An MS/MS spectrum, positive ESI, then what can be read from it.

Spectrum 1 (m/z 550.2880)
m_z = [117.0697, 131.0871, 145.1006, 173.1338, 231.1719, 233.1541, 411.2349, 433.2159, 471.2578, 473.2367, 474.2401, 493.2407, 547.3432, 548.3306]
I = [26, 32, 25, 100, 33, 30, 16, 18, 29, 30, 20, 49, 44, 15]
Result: Best ion formula, uncertain: C25H44NO12+. This scan alone may not settle the call. Retention time: 5.2 min.

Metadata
Sample origin: Homo sapiens
MS platform: maXis impact HD
Study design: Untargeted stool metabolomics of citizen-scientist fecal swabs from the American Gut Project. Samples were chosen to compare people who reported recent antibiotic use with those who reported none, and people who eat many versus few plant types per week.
Run details: material: stool (fecal swab); extract: 90% ethanol-water; method: reverse-phase C18 LC-MS, maXis Impact HD qTOF
Study: American Gut Phase 1 - Metabolomics
